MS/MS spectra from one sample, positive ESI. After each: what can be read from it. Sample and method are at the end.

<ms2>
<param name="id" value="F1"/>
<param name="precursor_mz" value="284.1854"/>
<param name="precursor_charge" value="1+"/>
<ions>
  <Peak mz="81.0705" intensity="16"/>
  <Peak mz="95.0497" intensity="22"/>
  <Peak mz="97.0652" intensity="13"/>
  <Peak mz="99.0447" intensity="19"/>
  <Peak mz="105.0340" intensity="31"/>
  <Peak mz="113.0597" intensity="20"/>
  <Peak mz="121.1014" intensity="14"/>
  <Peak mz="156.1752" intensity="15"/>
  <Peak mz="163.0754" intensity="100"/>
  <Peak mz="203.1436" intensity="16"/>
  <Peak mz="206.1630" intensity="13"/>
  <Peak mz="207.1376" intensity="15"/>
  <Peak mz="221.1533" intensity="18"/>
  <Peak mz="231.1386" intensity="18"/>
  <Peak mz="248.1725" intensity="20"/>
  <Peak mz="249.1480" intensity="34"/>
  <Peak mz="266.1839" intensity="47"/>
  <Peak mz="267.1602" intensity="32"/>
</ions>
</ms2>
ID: Likely formula C15H22O4 ([M+NH4]+, ion C15H26NO4+). RT 7.3 min.
Assigned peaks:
  81.0705 = C6H9+
  95.0497 = C6H7O+ (C9H19NO3 lost)
  97.0652 = C6H9O+ (C9H17NO3 lost)
  99.0447 = C5H7O2+ (C10H19NO2 lost)
  105.0340 = C7H5O+ (C8H21NO3 lost)
  113.0597 = C6H9O2+ (C9H17NO2 lost)
  121.1014 = C9H13+ (C6H13NO4 lost)
  156.1752 = C10H22N+ (C5H4O4 lost)
  203.1436 = C14H19O+ (CH7NO3 lost)
  207.1376 = C13H19O2+ (C2H7NO2 lost)
  221.1533 = C14H21O2+ (CH5NO2 lost)
  231.1386 = C15H19O2+ (2 H2O + NH3 lost)
  267.1602 = C15H23O4+ (NH3 lost)

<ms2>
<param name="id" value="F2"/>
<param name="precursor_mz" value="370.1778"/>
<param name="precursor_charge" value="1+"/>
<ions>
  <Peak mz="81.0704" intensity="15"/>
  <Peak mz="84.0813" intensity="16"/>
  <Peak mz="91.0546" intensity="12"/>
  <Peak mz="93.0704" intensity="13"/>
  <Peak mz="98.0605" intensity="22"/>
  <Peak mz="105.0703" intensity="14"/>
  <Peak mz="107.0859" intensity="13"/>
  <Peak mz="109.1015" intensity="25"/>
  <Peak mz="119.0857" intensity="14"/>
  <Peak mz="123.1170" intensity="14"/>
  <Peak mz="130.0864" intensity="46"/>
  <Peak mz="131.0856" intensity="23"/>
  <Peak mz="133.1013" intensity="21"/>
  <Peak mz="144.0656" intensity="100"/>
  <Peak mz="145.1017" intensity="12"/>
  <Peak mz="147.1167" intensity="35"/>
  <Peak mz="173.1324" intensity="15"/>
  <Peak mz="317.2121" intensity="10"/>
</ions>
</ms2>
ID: Ranked ion formulas (unconfirmed): C18H29NO5P+ 0.57. Under C18H29NO5P+: assigned ions: 173.1324 C13H17+, 147.1167 C11H15+, 145.1017 C11H13+, 133.1013 C10H13+, 131.0856 C10H11+, 130.0864 C6H12NO2+, 123.1170 C9H15+, 119.0857 C9H11+, 109.1015 C8H13+, 107.0859 C8H11+, 105.0703 C8H9+, 98.0605 C5H8NO+, 93.0704 C7H9+, 91.0546 C7H7+, 84.0813 C5H10N+, 81.0704 C6H9+. RT 7.4 min.

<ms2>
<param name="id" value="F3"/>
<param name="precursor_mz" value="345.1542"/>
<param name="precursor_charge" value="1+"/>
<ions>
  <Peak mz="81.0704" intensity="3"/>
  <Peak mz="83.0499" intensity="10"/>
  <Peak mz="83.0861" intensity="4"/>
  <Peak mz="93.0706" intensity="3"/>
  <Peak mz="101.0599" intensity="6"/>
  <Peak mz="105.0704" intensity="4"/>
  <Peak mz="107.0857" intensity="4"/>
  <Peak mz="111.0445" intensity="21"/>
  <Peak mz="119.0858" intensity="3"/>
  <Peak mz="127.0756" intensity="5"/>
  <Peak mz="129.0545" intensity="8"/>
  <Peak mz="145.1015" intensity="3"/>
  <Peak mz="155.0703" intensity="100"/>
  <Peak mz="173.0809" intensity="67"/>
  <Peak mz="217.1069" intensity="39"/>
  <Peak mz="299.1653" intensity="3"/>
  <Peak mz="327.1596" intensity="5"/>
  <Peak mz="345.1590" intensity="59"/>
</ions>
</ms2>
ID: The ion at 173.0809 would be the monomer if this is a proton-bound dimer. Low-mass fragments fit 155.0703 C8H11O3+, 111.0445 C6H7O2+, 101.0599 C5H9O2+, 83.0499 C5H7O+. RT 7.3 min.

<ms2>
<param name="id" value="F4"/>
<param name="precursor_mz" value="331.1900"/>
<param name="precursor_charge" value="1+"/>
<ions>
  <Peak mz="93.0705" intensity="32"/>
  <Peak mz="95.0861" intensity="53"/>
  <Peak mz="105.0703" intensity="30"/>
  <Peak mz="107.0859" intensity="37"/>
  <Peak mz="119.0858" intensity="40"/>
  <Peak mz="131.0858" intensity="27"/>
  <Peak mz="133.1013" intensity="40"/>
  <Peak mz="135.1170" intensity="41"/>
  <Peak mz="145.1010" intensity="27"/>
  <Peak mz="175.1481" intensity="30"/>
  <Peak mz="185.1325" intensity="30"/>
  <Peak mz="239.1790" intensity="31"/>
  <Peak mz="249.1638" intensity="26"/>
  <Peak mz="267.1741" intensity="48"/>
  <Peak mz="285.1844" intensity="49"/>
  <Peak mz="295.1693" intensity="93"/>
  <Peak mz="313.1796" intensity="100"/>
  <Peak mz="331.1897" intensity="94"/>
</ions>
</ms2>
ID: Composition C20H27O4+; not identified further. RT 7.4 min.
Assigned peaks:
  93.0705 = C7H9+
  95.0861 = C7H11+
  105.0703 = C8H9+
  107.0859 = C8H11+
  119.0858 = C9H11+
  131.0858 = C10H11+
  133.1013 = C10H13+ (C10H14O4 lost)
  135.1170 = C10H15+ (C10H12O4 lost)
  145.1010 = C11H13+ (C9H14O4 lost)
  175.1481 = C13H19+ (C7H8O4 lost)
  185.1325 = C14H17+ (C6H10O4 lost)
  249.1638 = C19H21+ (CH6O4 lost)
  295.1693 = C20H23O2+ (2 H2O lost)
  331.1897 = C20H27O4+ (precursor)

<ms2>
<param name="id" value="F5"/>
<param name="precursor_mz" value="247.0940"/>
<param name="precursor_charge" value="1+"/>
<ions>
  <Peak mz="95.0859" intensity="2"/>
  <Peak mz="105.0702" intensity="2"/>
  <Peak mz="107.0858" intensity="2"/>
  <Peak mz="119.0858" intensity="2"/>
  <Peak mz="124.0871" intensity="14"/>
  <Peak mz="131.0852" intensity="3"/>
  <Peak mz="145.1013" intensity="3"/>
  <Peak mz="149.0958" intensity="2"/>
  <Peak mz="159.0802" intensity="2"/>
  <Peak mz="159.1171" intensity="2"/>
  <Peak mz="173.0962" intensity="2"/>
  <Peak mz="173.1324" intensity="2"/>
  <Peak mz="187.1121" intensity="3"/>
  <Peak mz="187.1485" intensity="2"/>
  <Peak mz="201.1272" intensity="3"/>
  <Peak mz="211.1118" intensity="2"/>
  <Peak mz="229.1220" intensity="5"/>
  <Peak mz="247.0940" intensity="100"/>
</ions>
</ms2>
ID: Likely formula C12H16O4 ([M+Na]+, ion C12H16NaO4+). RT 7.3 min.
Assigned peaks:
  95.0859 = C7H11+ (C5H5NaO4 lost)
  105.0702 = C8H9+ (C4H7NaO4 lost)
  107.0858 = C8H11+ (C4H5NaO4 lost)
  119.0858 = C9H11+ (C3H5NaO4 lost)
  131.0852 = C10H11+ (C2H5NaO4 lost)
  145.1013 = C11H13+ (CH3NaO4 lost)
  149.0958 = C10H13O+ (C2H3NaO3 lost)
  159.0802 = C11H11O+ (CH5NaO3 lost)
  173.0962 = C12H13O+ (H3NaO3 lost)
  247.0940 = C12H16NaO4+ (precursor)

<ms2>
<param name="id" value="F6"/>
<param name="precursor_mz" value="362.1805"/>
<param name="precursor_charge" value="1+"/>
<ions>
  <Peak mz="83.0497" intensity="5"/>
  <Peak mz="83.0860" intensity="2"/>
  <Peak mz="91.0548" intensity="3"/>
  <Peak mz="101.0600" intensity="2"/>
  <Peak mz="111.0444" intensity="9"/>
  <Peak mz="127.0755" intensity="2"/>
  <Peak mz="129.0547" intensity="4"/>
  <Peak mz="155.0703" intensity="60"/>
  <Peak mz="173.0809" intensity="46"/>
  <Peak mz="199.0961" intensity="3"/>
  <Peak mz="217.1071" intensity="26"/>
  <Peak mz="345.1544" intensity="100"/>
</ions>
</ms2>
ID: Tentatively 1,4,11,14-tetraoxacycloicosane-5,10,15,20-tetrone, O=C1CCCCC(=O)OCCOC(=O)CCCCC(=O)OCCO1 (C16H24O8, [M+NH4]+). Class: Carboxylic acids and derivatives. RT 7.3 min.
Assigned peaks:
  83.0497 = C5H7O+
  111.0444 = C6H7O2+
  155.0703 = C8H11O3+
  173.0809 = C8H13O4+ (C8H15NO4 lost)
  217.1071 = C10H17O5+ (C6H11NO3 lost)
  345.1544 = C16H25O8+ (NH3 lost)
Ranked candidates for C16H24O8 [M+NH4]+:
  1,4,11,14-tetraoxacycloicosane-5,10,15,20-tetrone, O=C1CCCCC(=O)OCCOC(=O)CCCCC(=O)OCCO1 (0.54)
  1,6,11,16-tetraoxacycloicosane-2,5,12,15-tetrone, O=C1CCC(=O)OCCCCOC(=O)CCC(=O)OCCCCO1 (0.03)
  something else (0.43)

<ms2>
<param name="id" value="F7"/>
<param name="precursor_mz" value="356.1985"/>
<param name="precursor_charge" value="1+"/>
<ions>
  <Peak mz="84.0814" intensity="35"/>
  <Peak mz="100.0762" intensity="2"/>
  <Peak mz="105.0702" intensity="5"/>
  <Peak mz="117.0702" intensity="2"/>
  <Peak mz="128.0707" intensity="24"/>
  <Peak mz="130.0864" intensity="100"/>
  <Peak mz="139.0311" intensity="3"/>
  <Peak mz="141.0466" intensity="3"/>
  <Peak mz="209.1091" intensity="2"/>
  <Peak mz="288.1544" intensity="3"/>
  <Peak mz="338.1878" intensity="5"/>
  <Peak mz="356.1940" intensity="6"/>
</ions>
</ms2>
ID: Likely formula C19H30ClNO3 ([M+H]+, ion C19H31ClNO3+). Class: Carboxylic acids and derivatives. RT 7.1 min.
Assigned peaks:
  84.0814 = C5H10N+
  105.0702 = C8H9+
  128.0707 = C6H10NO2+
  130.0864 = C6H12NO2+

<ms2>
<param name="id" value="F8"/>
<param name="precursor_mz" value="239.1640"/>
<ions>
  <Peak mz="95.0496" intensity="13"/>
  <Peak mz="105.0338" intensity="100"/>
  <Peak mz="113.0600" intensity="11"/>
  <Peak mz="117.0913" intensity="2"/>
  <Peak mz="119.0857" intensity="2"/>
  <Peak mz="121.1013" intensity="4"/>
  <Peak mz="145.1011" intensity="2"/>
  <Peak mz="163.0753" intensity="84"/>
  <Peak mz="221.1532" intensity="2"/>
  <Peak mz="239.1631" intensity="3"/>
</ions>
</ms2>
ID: Likely formula C14H22O3 ([M+H]+, ion C14H23O3+). RT 7.3 min.
Assigned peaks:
  95.0496 = C6H7O+ (C8H16O2 lost)
  105.0338 = C7H5O+ (C7H18O2 lost)
  113.0600 = C6H9O2+ (C8H14O lost)
  121.1013 = C9H13+ (C5H10O3 lost)
  239.1631 = C14H23O3+ (precursor)

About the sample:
Source given for the study: environmental samples
Mass spectrometer: Q Exactive
Study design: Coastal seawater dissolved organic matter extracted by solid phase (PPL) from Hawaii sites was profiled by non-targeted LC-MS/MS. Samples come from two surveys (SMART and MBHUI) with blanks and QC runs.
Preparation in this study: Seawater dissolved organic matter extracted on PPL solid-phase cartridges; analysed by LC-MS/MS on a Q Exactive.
Setting: coastal survey (MBHUI)
Extract: PPL solid phase extraction
Material: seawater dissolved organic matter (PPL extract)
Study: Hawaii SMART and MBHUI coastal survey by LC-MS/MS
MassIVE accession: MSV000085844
